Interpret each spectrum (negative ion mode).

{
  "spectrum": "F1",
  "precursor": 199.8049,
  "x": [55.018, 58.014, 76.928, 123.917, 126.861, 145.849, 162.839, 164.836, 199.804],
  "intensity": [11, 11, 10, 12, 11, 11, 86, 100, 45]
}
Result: Likely inorganic or metal-containing ion. (p = 0.65). RT 1.6 min. CE 35.

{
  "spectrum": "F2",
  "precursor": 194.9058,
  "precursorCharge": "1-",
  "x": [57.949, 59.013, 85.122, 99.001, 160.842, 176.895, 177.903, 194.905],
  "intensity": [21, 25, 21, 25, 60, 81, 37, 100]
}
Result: Likely inorganic or metal-containing ion. (p = 0.80). RT 1.6 min. CE 35.

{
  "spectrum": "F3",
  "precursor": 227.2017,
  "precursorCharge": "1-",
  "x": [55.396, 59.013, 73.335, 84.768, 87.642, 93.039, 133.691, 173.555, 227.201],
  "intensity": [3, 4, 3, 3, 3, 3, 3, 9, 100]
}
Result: Ion formula C14H27O2-; adduct and structure open. A better scan would help confirm this. RT 1.7 min. CE 35.

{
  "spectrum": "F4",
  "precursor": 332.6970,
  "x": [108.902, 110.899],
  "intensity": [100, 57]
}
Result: Likely inorganic or metal-containing ion. (p = 0.65) The spectrum may be mixed. RT 1.6 min. CE 35.

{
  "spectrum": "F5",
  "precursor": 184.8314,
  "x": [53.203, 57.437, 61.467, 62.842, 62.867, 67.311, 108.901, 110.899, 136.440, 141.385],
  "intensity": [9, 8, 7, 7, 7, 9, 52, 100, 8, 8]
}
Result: Likely inorganic or metal-containing ion. A better scan would help confirm this. (p = 0.78). RT 1.7 min. CE 35.

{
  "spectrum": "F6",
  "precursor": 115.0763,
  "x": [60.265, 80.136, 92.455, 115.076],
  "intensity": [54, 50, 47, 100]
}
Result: Ion formula probably C6H11O2-. A better scan would help confirm this. Some main peaks are unassigned, so the spectrum may be mixed. RT 1.7 min. CE 35.

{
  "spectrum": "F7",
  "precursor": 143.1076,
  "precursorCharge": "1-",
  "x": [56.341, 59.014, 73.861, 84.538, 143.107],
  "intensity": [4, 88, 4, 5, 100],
  "annotation": ["", "C2H3O2- (loss of C6H12)", "", "", "C8H15O2- (precursor)"]
}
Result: Likely formula C8H16O2 ([M-H]-, ion C8H15O2-). A better scan would help confirm this. (p = 0.77). RT 1.6 min. CE 35.
Possible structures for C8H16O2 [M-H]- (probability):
  Hexyl acetate, CCCCCCOC(C)=O 0.22
  not listed 0.78

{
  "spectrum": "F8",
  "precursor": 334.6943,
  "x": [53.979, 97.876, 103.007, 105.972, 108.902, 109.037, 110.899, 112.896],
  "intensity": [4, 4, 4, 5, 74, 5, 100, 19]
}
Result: Likely inorganic or metal-containing ion. (p = 0.80). RT 1.6 min. CE 35.

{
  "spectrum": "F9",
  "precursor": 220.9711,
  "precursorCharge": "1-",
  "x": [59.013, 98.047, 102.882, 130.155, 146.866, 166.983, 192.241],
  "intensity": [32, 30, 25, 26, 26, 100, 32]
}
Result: Likely inorganic or metal-containing ion. A better scan would help confirm this. (p = 0.78). RT 1.7 min. CE 35.

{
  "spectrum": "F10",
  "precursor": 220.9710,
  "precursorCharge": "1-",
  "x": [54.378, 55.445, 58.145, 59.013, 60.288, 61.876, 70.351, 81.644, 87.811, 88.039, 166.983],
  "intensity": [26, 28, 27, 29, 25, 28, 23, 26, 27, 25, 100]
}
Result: Likely inorganic or metal-containing ion. A better scan would help confirm this. (p = 0.78). RT 1.6 min. CE 35.

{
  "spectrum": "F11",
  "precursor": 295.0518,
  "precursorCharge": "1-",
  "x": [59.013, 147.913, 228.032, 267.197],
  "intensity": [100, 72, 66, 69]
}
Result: Ion formula probably C10H14ClN2O6-. What was isolated is the M+2 isotope of that ion. RT 1.6 min. CE 35.

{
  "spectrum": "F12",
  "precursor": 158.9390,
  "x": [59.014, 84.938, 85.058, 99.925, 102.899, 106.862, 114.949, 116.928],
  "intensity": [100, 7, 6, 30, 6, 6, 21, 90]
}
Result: Likely inorganic or metal-containing ion. (p = 0.80). RT 1.7 min. CE 35.

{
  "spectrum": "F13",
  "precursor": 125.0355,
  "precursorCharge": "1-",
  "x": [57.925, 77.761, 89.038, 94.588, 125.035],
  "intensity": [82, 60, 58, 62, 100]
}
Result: Ion formula probably C5H5N2O2-. A better scan would help confirm this. Some main peaks are unassigned, so the spectrum may be mixed. RT 1.7 min. CE 35.

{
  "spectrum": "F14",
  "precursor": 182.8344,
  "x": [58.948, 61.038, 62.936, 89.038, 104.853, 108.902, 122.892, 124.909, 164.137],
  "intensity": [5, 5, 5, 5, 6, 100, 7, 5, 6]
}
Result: Likely inorganic or metal-containing ion. (p = 0.65). RT 1.6 min. CE 35.

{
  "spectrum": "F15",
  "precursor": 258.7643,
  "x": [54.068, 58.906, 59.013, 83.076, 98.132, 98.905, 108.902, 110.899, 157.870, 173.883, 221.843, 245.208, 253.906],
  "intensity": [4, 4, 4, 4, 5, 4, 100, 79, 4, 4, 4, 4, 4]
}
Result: Likely inorganic or metal-containing ion. (p = 0.80). RT 1.6 min. CE 35.

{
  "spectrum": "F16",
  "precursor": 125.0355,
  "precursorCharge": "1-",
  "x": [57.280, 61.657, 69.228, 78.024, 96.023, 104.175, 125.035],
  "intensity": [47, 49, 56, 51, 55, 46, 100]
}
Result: Ion formula probably C5H5N2O2-. A better scan would help confirm this. RT 1.6 min. CE 35.

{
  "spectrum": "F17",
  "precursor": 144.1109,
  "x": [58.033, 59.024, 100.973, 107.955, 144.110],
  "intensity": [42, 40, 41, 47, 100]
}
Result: Ion formula probably C8H15O2-. What was isolated is the M+1 isotope of that ion. RT 1.8 min. CE 35.

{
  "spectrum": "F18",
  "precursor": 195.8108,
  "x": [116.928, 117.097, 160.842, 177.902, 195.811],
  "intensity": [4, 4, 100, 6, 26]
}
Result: Likely inorganic or metal-containing ion. (p = 0.80). RT 1.6 min. CE 35.

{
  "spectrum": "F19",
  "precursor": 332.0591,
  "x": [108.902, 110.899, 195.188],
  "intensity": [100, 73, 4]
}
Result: Likely inorganic or metal-containing ion. A better scan would help confirm this. (p = 0.78) The spectrum may be mixed. RT 1.6 min. CE 35.

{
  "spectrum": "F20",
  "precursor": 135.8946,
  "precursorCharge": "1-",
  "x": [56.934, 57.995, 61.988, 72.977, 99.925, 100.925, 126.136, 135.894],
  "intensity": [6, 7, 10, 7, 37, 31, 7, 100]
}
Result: Likely inorganic or metal-containing ion. A better scan would help confirm this. (p = 0.78). RT 1.6 min. CE 35.

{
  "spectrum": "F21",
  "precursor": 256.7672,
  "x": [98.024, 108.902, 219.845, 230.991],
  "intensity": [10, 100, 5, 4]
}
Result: Likely inorganic or metal-containing ion. (p = 0.80) The spectrum may be mixed. RT 1.6 min. CE 35.

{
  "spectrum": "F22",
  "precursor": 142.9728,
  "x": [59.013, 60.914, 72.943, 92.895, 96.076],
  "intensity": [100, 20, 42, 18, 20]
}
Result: Likely inorganic or metal-containing ion. A better scan would help confirm this. (p = 0.78) The spectrum may be mixed. RT 1.8 min. CE 35.

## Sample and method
Species: Vibrio cholerae
Mass spectrometer: Thermo Fusion Orbitrap
This injection: strain: N16961 background; material: bacterial cells; method: hilic neg; sample source: Bacterial origin; factor: mutanat
Data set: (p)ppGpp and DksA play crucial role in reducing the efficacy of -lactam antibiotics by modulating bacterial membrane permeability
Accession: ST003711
